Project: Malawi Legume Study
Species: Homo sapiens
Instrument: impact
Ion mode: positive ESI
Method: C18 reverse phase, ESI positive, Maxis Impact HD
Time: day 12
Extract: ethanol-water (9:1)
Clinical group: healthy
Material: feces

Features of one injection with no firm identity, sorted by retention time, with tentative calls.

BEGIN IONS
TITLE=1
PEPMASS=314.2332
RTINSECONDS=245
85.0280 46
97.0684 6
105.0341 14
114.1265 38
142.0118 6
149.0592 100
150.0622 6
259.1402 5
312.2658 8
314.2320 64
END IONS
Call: The ion is C17H32NO4+. A better scan would help confirm this.
Peak assignments: 85.0280 C4H5O2+; 105.0341 C7H5O+; 114.1265 C7H16N+; 149.0592 C9H9O2+; 314.2320 C17H32NO4+ (precursor)

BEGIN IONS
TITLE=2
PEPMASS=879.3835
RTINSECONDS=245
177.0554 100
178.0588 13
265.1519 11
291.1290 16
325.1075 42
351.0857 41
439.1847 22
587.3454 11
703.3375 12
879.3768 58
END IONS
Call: Ion C48H55N4O12+, likely [M+H]+ of C48H54N4O12; structure open. A better scan would help confirm this.
Peak assignments: 177.0554 C10H9O3+; 291.1290 C10H19N4O6+; 879.3768 C48H55N4O12+ (precursor)

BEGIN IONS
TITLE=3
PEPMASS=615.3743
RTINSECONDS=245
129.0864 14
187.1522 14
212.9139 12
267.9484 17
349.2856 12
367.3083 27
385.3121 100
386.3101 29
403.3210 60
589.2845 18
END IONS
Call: Ion C32H55O11+, likely [M+H]+ of C32H54O11; structure open.

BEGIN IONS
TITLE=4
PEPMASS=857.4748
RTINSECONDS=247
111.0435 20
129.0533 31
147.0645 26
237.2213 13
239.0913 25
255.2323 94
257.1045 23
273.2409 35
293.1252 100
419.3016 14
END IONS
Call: Tentatively CCCCCC(CCCCCCCCCC(=O)O)OC1OC(C)C(O)C(O)C1OC1OC(C)C(O)C(O)C1OC1OC(C)C(OC2OC(C)C(O)C(O)C2O)C(O)C1O or a related isomer (C40H72O19, [M+H]+).
Ranked candidates for C40H72O19 [M+H]+: 15% Operculinic acid C, CCCCCC(CCCCCCCCCC(=O)O)OC1OC(C)C(O)C(O)C1OC1OC(C)C(OC2OC(C)C(OC3OC(C)C(O)C(O)C3O)C(O)C2O)C(O)C1O; 8% CCCCCC(CCCCCCCCCC(=O)O)OC1OC(C)C(O)C(O)C1OC1OC(C)C(O)C(O)C1OC1OC(C)C(OC2OC(C)C(O)C(O)C2O)C(O)C1O; 77% none of these
Peak assignments: 111.0435 C6H7O2+; 147.0645 C6H11O4+; 237.2213 C16H29O+; 239.0913 C12H15O5+; 255.2323 C16H31O2+; 273.2409 C16H33O3+; 293.1252 C12H21O8+; 419.3016 C22H43O7+

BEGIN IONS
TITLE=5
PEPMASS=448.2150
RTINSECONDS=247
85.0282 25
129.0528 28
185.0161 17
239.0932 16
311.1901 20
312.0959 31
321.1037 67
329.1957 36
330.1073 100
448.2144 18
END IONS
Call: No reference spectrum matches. No confident formula. Small ions: 85.0282 C4H5O2+.

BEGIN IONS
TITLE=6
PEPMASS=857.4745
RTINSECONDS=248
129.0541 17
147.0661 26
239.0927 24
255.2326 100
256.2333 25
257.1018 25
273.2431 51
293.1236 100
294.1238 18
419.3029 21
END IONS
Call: Tentatively CCCCCC(CCCCCCCCCC(=O)O)OC1OC(C)C(O)C(O)C1OC1OC(C)C(O)C(O)C1OC1OC(C)C(OC2OC(C)C(O)C(O)C2O)C(O)C1O or a related isomer (C40H72O19, [M+H]+).
Ranked candidates for C40H72O19 [M+H]+: 15% Operculinic acid C, CCCCCC(CCCCCCCCCC(=O)O)OC1OC(C)C(O)C(O)C1OC1OC(C)C(OC2OC(C)C(OC3OC(C)C(O)C(O)C3O)C(O)C2O)C(O)C1O; 8% CCCCCC(CCCCCCCCCC(=O)O)OC1OC(C)C(O)C(O)C1OC1OC(C)C(O)C(O)C1OC1OC(C)C(OC2OC(C)C(O)C(O)C2O)C(O)C1O; 77% none of these
Peak assignments: 129.0541 C6H9O3+; 147.0661 C6H11O4+; 239.0927 C12H15O5+; 255.2326 C16H31O2+; 257.1018 C12H17O6+; 273.2431 C16H33O3+; 293.1236 C12H21O8+; 294.1238 C19H18O3+•; 419.3029 C22H43O7+

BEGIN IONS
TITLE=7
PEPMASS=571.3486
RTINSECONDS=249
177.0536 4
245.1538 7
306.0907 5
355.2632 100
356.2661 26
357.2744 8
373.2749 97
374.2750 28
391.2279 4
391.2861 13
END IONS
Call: The ion is C30H51O10+. Some main peaks are unassigned, so the spectrum may be mixed.

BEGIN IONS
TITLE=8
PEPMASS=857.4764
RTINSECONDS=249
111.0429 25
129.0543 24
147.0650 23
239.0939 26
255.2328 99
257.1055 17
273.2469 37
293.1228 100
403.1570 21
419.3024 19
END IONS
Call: Tentatively CCCCCC(CCCCCCCCCC(=O)O)OC1OC(C)C(O)C(O)C1OC1OC(C)C(O)C(O)C1OC1OC(C)C(OC2OC(C)C(O)C(O)C2O)C(O)C1O or a related isomer (C40H72O19, [M+H]+).
Ranked candidates for C40H72O19 [M+H]+: 15% Operculinic acid C, CCCCCC(CCCCCCCCCC(=O)O)OC1OC(C)C(O)C(O)C1OC1OC(C)C(OC2OC(C)C(OC3OC(C)C(O)C(O)C3O)C(O)C2O)C(O)C1O; 8% CCCCCC(CCCCCCCCCC(=O)O)OC1OC(C)C(O)C(O)C1OC1OC(C)C(O)C(O)C1OC1OC(C)C(OC2OC(C)C(O)C(O)C2O)C(O)C1O; 77% none of these
Peak assignments: 111.0429 C6H7O2+; 129.0543 C6H9O3+; 147.0650 C6H11O4+; 255.2328 C16H31O2+; 293.1228 C12H21O8+; 419.3024 C22H43O7+

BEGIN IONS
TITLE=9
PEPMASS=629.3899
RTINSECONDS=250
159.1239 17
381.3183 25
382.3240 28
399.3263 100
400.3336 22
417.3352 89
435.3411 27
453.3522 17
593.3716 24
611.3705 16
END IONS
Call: Best ion formula, uncertain: C33H57O11+. Class: Steroids and steroid derivatives.
Peak assignments: 382.3240 C27H42O+•; 399.3263 C27H43O2+; 400.3336 C27H44O2+•; 417.3352 C27H45O3+; 593.3716 C33H53O9+ (2 H2O lost)

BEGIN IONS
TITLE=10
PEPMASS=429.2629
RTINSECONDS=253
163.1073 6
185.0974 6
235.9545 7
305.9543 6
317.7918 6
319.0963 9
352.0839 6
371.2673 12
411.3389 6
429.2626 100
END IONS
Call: Best ion formula, uncertain: C24H38NaO5+. A better scan would help confirm this.

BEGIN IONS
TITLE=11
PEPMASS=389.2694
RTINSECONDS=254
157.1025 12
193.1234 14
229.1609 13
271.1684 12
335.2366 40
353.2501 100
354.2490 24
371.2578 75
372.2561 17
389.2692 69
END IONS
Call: Tentatively 7-Ketodeoxycholic acid, CC(CCC(=O)O)C1CCC2C3C(=O)CC4CC(O)CCC4(C)C3CC(O)C12C (C24H38O5, [M+H-H2O]+). Class: Steroids and steroid derivatives.
Ranked candidates: 68% 7-Ketodeoxycholic acid, CC(CCC(=O)O)C1CCC2C3C(=O)CC4CC(O)CCC4(C)C3CC(O)C12C as [M+H-H2O]+; 4% CC(CCC(=O)O)C1CCC2C3=CCC4CC(O)CCC4(C)C3=CC(O)C21C as [M+H]+; 28% none of these
Peak assignments: 193.1234 C12H17O2+; 271.1684 C18H23O2+; 335.2366 C24H31O+ (3 H2O lost); 353.2501 C24H33O2+ (2 H2O lost); 371.2578 C24H35O3+ (H2O lost); 389.2692 C24H37O4+ (precursor)

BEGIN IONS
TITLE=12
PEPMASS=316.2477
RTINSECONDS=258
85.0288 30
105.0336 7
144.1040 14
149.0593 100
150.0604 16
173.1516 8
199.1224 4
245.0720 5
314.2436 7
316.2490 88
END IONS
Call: The ion is C17H34NO4+. Class: Fatty Acyls. A better scan would help confirm this.
Peak assignments: 85.0288 C4H5O2+; 105.0336 C7H5O+; 149.0593 C9H9O2+; 316.2490 C17H34NO4+ (precursor)

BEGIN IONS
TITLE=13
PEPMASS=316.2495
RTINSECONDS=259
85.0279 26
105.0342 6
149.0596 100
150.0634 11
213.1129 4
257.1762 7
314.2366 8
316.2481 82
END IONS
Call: The ion is C17H34NO4+. Class: Fatty Acyls. A better scan would help confirm this.
Peak assignments: 85.0279 C4H5O2+; 105.0342 C7H5O+; 149.0596 C9H9O2+; 257.1762 C14H25O4+ (C3H9N lost); 316.2481 C17H34NO4+ (precursor)

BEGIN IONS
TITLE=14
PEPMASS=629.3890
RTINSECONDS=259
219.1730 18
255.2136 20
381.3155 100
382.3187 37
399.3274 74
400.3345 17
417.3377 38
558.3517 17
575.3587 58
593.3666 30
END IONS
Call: Best ion formula, uncertain: C33H57O11+. Class: Steroids and steroid derivatives.
Peak assignments: 219.1730 C15H23O+; 399.3274 C27H43O2+; 400.3345 C27H44O2+•; 417.3377 C27H45O3+; 558.3517 C33H50O7+•; 575.3587 C33H51O8+ (3 H2O lost); 593.3666 C33H53O9+ (2 H2O lost)

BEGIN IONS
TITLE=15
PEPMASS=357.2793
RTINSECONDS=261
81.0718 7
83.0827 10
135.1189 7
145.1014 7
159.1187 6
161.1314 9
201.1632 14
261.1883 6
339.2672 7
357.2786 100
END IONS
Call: The ion is C24H37O2+.

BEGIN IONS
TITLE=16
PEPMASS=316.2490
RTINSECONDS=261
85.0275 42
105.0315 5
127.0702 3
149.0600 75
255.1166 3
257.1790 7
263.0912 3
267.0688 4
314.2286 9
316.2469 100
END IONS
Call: Best ion formula, uncertain: C17H34NO4+. Class: Fatty Acyls.
Peak assignments: 85.0275 C4H5O2+; 149.0600 C9H9O2+; 316.2469 C17H34NO4+ (precursor)

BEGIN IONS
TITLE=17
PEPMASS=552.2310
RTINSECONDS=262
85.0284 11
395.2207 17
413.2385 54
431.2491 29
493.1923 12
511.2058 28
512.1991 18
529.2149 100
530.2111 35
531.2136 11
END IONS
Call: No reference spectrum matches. No confident formula. Small ions: 85.0284 C4H5O2+.

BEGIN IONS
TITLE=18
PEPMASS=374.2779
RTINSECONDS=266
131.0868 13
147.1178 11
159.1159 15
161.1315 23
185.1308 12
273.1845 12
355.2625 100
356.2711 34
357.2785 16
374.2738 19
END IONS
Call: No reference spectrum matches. Candidate ion formulas, none certain: C22H36N3O2+ (score 0.18, explains 79%). Small ions: 147.1178 C11H15+.

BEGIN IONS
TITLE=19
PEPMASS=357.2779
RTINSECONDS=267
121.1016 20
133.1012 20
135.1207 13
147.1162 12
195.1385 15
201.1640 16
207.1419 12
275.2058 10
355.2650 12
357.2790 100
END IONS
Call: The ion is C24H37O2+.

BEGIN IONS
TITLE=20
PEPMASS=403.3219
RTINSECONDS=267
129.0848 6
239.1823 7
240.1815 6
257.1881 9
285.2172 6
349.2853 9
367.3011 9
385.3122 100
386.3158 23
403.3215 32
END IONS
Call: Ion C26H43O3+, likely [M+H]+ of C26H42O3; structure open.
Peak assignments: 257.1881 C18H25O+; 367.3011 C26H39O+ (2 H2O lost); 385.3122 C26H41O2+ (H2O lost); 403.3215 C26H43O3+ (precursor)

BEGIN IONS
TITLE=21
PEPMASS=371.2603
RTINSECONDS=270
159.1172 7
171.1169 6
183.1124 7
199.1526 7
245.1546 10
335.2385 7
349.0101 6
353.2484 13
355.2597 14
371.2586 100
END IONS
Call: Best ion formula, uncertain: C24H35O3+.

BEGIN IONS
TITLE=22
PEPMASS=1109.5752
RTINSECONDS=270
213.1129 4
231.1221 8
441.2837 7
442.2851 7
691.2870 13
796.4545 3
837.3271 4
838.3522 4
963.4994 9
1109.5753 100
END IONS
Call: Best ion formula, uncertain: C59H85N2O18+.
Ranked candidates for C59H84N2O18 [M+H]+: 46% Candicidin, CC1C=CC=CC=CC=CC=CC=CC=CC(OC2OC(C)C(O)C(N)C2O)CC(O)C(C(=O)O)C(O)CC(=O)CC(O)CC(O)CC(O)CC(=O)CCCC(=O)CC(=O)OC1C(C)CC(C)C(O)CC(=O)c1ccc(N)cc1; 54% none of these
Peak assignments: 213.1129 C11H17O4+; 231.1221 C11H19O5+; 838.3522 C40H56NO18+; 1109.5753 C59H85N2O18+ (precursor)

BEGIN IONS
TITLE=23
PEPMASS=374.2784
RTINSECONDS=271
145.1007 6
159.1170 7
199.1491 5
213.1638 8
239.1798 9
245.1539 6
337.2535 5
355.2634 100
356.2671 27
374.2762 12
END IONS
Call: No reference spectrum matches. Candidate ion formulas, none certain: C22H36N3O2+ (score 0.69, explains 97%). The first would be C22H35N3O2 as [M+H]+. Assuming C22H36N3O2+: main product ions: 245.1539 C16H21O2+, 239.1798 C18H23+, 213.1638 C16H21+, 199.1491 C15H19+, 159.1170 C12H15+, 145.1007 C11H13+.

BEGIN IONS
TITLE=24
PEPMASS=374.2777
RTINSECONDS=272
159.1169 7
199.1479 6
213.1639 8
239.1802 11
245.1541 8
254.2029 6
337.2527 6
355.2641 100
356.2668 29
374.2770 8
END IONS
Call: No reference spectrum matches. Candidate ion formulas, none certain: C22H36N3O2+ (score 0.67, explains 93%). The first would be C22H35N3O2 as [M+H]+. Assuming C22H36N3O2+: assigned ions: 245.1541 C16H21O2+, 239.1802 C18H23+, 213.1639 C16H21+, 199.1479 C15H19+, 159.1169 C12H15+.

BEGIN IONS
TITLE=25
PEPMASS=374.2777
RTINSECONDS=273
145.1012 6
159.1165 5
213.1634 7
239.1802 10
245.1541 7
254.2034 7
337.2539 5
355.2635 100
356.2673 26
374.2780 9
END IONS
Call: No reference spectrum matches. Candidate ion formulas, none certain: C22H36N3O2+ (score 0.66, explains 94%). The first would be C22H35N3O2 as [M+H]+. Assuming C22H36N3O2+: fragments: 245.1541 C16H21O2+, 239.1802 C18H23+, 213.1634 C16H21+, 159.1165 C12H15+, 145.1012 C11H13+.

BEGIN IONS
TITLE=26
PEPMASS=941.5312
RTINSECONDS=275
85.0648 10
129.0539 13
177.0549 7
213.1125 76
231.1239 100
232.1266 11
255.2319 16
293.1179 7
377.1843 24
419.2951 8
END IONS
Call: Ion C45H81O20+, likely [M+H]+ of C45H80O20; structure open.
Peak assignments: 85.0648 C5H9O+; 129.0539 C6H9O3+; 177.0549 C10H9O3+; 213.1125 C11H17O4+; 231.1239 C11H19O5+; 255.2319 C16H31O2+; 293.1179 C19H17O3+; 419.2951 C29H39O2+

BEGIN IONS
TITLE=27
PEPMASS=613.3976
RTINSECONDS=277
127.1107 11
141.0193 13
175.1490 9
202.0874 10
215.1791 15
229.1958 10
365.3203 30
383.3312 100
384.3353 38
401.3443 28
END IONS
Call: The ion is C33H57O10+. Class: Steroids and steroid derivatives. A better scan would help confirm this.
Peak assignments: 127.1107 C8H15O+; 141.0193 C6H5O4+; 175.1490 C13H19+; 215.1791 C16H23+; 229.1958 C17H25+; 383.3312 C27H43O+; 401.3443 C27H45O2+

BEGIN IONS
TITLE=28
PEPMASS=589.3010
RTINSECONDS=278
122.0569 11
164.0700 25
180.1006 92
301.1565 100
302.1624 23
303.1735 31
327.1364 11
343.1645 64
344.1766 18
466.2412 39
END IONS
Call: Ion C33H41N4O6+, likely [M+H]+ of C33H40N4O6; structure open. Class: Tetrapyrroles and derivatives.
Ranked candidates for C33H40N4O6 [M+H]+: 22% C=CC1=C(C)C(Cc2[nH]c(Cc3[nH]c(CC4NC(=O)C(C)=C4C=C)c(C)c3CCC(=O)O)c(CCC(=O)O)c2C)NC1=O; 3% CCC1=C(C)C(=O)NC1=Cc1[nH]c(Cc2[nH]c(C=C3NC(=O)C(C)=C3CC)c(C)c2CCC(=O)O)c(CCC(=O)O)c1C; 3% C=CC1=C(C)C(Cc2[nH]c(Cc3[nH]c(CC4NC(=O)C(C=C)=C4C)c(C)c3CCC(=O)O)c(CCC(=O)O)c2C)NC1=O (in silico); 72% none of these
Peak assignments: 164.0700 C9H10NO2+; 303.1735 C22H23O+; 343.1645 C19H23N2O4+; 344.1766 C22H22N3O+; 466.2412 C31H32NO3+

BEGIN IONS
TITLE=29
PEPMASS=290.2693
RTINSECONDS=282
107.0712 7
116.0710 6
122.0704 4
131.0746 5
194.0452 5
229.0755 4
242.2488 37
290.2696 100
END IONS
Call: Best ion formula, uncertain: C16H36NO3+. A better scan would help confirm this.
Peak assignments: 107.0712 C4H11O3+; 116.0710 C5H10NO2+; 242.2488 C15H32NO+ (CH4O2 lost); 290.2696 C16H36NO3+ (precursor)

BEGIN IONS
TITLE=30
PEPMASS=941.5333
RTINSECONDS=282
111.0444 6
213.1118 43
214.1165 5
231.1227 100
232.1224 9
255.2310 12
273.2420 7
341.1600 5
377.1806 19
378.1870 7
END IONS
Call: Ion C45H81O20+, likely [M+H]+ of C45H80O20; structure open. Class: Organooxygen compounds.
Peak assignments: 111.0444 C6H7O2+; 213.1118 C11H17O4+; 231.1227 C11H19O5+; 255.2310 C16H31O2+; 273.2420 C16H33O3+; 341.1600 C17H25O7+; 377.1806 C17H29O9+

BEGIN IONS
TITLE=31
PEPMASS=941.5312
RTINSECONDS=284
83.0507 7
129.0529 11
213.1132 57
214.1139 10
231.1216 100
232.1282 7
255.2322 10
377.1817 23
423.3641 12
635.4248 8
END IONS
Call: Ion C45H81O20+, likely [M+H]+ of C45H80O20; structure open. A better scan would help confirm this.
Peak assignments: 213.1132 C11H17O4+; 231.1216 C11H19O5+; 255.2322 C16H31O2+; 377.1817 C17H29O9+; 423.3641 C30H47O+

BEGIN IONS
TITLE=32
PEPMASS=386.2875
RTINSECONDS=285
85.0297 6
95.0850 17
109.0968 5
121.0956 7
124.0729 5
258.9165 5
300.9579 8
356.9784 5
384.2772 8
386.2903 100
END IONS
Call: Best ion formula, uncertain: C21H40NO5+. A better scan would help confirm this.

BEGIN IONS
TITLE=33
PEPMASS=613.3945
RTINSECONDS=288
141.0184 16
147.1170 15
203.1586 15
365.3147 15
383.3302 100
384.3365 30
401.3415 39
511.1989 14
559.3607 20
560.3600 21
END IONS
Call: Best ion formula, uncertain: C33H57O10+. Class: Steroids and steroid derivatives.
Peak assignments: 141.0184 C6H5O4+; 147.1170 C11H15+; 383.3302 C27H43O+; 401.3415 C27H45O2+; 559.3607 C33H51O7+ (3 H2O lost)

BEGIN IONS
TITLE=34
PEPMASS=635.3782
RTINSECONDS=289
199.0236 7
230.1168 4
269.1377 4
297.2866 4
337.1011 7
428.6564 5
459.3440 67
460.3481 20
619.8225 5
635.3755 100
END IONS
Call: Best ion formula, uncertain: C33H56NaO10+. A better scan would help confirm this.
Peak assignments: 199.0236 C8H7O6+; 459.3440 C27H48NaO4+; 635.3755 C33H56NaO10+ (precursor)
